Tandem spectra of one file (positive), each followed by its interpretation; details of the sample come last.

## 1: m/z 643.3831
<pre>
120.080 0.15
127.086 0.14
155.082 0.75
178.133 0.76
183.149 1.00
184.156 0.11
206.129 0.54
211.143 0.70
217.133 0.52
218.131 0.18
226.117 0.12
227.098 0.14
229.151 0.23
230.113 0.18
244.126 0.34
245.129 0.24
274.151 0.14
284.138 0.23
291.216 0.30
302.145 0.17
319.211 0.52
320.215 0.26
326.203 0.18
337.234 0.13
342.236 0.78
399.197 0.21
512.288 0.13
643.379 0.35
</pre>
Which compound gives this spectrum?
Tentatively CCC(C)C(NC(=O)C1CCCN1C(=O)C(Cc1ccccc1)NC(=O)C1CCCN1C(=O)CN)C(=O)NC(CC(C)C)C(=O)O or a related isomer (C33H50N6O7, [M+H]+). Likely class: Polypeptides. Confidence 0.50. RT = 314 s.
Structure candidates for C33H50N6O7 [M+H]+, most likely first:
  CCC(C)C(NC(=O)C(NC(=O)C1CCCN1C(=O)C(Cc1ccccc1)NC(=O)C1CCCN1C(=O)CN)C(C)CC)C(=O)O: 0.09
  CCC(C)C(NC(=O)C1CCCN1C(=O)C(Cc1ccccc1)NC(=O)C1CCCN1C(=O)CN)C(=O)NC(CC(C)C)C(=O)O: 0.03
  none of these: 0.88
Peaks:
  120.080 C8H10N+
  127.086 C6H11N2O+
  155.082 C7H11N2O2+
  183.149 C10H19N2O+
  184.156 C8H18N5+
  206.129 C11H16N3O+
  217.133 C13H17N2O+
  227.098 C5H15N4O6+
  230.113 C9H16N3O4+
  244.126 C5H18N5O6+
  245.129 C14H17N2O2+
  274.151 C10H20N5O4+
  320.215 C21H26N3+
  326.203 C11H28N5O6+
  342.236 C12H32N5O6+
  643.379 precursor

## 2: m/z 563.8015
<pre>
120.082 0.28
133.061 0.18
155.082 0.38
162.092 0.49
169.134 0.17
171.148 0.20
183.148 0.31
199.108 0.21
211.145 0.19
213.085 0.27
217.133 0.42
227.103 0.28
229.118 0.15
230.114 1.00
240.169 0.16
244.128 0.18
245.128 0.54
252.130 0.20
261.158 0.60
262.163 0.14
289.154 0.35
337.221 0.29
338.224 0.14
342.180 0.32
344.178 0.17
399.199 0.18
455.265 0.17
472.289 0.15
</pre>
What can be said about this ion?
No confident match or formula. RT = 316 s

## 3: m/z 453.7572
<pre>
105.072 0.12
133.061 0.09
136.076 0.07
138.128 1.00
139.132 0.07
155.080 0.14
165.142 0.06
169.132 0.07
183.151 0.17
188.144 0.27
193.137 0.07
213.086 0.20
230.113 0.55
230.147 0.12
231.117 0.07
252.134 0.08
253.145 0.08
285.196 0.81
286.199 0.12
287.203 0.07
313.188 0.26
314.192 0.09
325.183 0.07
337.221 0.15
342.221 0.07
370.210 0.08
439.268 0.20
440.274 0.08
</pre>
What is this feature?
Unknown. RT = 318 s

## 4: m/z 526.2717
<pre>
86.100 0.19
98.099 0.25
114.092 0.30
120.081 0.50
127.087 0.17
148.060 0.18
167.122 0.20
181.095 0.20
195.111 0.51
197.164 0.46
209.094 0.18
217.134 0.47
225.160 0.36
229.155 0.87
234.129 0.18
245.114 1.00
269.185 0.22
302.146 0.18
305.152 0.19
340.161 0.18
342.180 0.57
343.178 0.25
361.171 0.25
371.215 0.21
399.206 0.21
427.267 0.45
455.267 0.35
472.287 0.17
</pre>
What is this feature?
Unknown. RT = 321 s

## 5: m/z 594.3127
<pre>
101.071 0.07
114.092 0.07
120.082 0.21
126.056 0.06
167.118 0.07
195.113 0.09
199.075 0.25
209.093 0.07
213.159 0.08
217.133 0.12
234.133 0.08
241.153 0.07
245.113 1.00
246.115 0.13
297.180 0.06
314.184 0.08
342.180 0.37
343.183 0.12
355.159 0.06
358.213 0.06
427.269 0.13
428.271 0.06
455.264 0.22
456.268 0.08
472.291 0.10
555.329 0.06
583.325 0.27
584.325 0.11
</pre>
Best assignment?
Low-mass fragments fit 120.082 C8H10N+, 101.071 C4H9N2O+. Possible markers: 120.082 (phenylalanine immonium). RT = 322 s

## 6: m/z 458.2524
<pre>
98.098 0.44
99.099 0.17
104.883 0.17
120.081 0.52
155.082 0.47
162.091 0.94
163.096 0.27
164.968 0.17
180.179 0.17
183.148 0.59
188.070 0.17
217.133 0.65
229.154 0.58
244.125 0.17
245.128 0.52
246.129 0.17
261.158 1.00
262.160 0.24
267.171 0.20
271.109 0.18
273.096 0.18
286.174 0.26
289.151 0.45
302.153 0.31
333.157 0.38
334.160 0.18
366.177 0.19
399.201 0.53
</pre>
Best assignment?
Low-mass fragments fit 98.098 C6H12N+. RT = 325 s

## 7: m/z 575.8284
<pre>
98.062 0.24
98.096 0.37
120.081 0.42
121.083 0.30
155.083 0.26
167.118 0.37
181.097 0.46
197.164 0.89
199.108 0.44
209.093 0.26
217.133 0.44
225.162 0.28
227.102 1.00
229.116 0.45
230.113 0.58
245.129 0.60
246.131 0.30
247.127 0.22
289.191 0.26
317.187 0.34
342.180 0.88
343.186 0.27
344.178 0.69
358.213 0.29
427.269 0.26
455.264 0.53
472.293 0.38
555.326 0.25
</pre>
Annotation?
Low-mass fragments fit 98.096 C6H12N+, 98.062 C5H8NO+. RT = 336 s

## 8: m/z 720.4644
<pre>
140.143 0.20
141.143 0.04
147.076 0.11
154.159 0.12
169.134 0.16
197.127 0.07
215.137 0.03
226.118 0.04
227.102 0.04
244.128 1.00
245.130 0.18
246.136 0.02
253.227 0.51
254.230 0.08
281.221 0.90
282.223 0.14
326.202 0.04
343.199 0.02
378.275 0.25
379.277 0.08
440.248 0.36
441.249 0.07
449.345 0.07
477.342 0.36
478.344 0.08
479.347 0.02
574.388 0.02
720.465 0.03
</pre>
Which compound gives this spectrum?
Low-mass fragments fit 154.159 C10H20N+, 140.143 C9H18N+. RT = 338 s

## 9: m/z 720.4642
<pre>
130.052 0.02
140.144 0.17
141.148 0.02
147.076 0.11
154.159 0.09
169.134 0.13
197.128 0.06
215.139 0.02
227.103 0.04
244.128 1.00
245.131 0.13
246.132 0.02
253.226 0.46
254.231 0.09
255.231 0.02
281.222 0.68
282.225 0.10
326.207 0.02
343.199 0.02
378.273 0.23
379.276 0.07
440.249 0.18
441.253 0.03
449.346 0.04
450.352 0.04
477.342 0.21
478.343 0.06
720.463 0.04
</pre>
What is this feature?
Low-mass fragments fit 154.159 C10H20N+, 140.144 C9H18N+. RT = 338 s

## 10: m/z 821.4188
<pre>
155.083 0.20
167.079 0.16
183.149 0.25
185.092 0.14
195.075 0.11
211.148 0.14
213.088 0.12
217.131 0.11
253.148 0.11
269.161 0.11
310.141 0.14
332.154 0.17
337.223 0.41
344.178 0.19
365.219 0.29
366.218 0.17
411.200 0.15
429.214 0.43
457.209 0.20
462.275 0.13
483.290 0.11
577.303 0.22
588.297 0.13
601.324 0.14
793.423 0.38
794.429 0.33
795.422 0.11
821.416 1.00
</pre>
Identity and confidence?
Ion C41H57N8O10+, likely [M+H]+ of C41H56N8O10; structure open. This scan alone may not settle the call. Confidence 0.75. RT = 339 s.
Peaks:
  155.083 C7H11N2O2+
  183.149 C10H19N2O+
  211.148 C16H19+
  217.131 C8H17N4O3+
  253.148 C15H17N4+
  793.423 C40H57N8O9+ (loss of CO)
  821.416 precursor

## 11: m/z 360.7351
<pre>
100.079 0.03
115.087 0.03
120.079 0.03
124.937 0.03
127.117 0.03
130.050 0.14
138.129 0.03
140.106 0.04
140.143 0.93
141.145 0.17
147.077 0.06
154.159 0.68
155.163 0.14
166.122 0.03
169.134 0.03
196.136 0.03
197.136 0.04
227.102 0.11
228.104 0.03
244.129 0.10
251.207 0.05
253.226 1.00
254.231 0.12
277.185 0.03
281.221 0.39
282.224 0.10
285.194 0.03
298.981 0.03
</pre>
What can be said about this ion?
Low-mass fragments fit 154.159 C10H20N+, 140.143 C9H18N+. RT = 340 s

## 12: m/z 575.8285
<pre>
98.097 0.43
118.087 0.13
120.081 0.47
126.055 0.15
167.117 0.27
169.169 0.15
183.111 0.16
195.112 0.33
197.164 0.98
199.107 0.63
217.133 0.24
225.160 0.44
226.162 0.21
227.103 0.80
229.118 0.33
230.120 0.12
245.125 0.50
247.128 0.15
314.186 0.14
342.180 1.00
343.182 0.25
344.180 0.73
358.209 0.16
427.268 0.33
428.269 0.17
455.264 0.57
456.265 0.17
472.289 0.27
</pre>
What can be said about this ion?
Low-mass fragments fit 169.169 C10H21N2+, 118.087 C5H12NO2+, 98.097 C6H12N+. RT = 346 s

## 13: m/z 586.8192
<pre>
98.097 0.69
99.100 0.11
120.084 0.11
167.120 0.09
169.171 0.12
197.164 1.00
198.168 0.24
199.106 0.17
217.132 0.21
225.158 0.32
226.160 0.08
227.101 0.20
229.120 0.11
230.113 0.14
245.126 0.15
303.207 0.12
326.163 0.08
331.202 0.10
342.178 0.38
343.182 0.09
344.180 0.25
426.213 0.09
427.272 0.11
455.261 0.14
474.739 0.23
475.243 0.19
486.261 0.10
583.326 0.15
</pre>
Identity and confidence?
Low-mass fragments fit 169.171 C10H21N2+, 167.120 C9H15N2O+, 98.097 C6H12N+. RT = 347 s

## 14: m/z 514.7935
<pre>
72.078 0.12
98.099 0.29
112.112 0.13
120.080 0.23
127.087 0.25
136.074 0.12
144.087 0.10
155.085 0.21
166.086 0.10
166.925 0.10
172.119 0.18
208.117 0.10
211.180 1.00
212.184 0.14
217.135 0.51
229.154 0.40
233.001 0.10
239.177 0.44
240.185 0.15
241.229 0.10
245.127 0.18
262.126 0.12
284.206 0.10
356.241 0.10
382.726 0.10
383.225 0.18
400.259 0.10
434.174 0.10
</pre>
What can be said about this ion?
Low-mass fragments fit 112.112 C7H14N+, 98.099 C6H12N+. RT = 354 s

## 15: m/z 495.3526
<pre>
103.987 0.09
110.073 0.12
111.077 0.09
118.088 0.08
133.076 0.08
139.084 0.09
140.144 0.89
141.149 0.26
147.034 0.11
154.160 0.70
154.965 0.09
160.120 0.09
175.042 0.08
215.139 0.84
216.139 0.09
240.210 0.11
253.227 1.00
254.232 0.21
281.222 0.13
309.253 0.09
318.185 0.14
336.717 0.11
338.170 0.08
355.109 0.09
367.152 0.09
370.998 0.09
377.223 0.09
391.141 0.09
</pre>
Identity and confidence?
Low-mass fragments fit 154.160 C10H20N+, 140.144 C9H18N+, 118.088 C5H12NO2+. RT = 356 s

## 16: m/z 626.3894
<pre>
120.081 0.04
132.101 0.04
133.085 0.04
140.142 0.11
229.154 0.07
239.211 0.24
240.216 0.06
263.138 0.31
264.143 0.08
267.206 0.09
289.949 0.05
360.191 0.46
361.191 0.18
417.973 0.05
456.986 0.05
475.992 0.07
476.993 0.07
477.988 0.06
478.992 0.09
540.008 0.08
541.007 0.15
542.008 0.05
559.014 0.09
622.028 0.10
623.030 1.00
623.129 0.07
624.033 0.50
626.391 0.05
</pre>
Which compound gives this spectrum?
Ion formula probably C34H52N5O6+. Much of the strong signal is not assigned to this ion. RT = 364 s

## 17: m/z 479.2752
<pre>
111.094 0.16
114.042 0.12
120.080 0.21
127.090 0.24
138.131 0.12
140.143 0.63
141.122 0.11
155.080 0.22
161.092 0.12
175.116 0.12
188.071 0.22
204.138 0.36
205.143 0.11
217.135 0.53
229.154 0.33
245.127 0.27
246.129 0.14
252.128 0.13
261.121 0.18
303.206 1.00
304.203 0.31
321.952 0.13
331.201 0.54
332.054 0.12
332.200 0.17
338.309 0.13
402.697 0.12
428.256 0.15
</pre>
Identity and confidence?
Low-mass fragments fit 140.143 C9H18N+, 111.094 C6H11N2+. RT = 365 s

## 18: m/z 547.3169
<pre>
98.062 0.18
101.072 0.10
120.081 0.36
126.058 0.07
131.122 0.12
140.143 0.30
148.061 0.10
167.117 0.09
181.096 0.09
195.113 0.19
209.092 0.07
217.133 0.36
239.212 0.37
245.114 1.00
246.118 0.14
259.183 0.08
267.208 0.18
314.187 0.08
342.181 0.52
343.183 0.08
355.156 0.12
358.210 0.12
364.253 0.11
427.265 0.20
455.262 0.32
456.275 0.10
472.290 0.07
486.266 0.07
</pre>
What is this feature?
Low-mass fragments fit 140.143 C9H18N+, 101.072 C4H9N2O+. RT = 367 s

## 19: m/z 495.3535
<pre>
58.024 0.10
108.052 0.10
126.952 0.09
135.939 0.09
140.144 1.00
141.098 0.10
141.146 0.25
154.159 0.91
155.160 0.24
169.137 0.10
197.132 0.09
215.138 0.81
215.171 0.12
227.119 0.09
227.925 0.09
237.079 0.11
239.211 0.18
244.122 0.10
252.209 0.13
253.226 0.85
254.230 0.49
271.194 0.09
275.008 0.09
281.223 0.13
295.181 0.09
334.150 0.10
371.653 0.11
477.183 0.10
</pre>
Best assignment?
Low-mass fragments fit 154.159 C10H20N+, 140.144 C9H18N+. RT = 367 s

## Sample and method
Organism: Staphylococcus aureus
Instrument: maxis
Preparation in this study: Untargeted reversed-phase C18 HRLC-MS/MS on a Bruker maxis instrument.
Medium: RPMI
Dataset: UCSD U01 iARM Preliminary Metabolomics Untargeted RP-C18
Keywords: UCSD U01
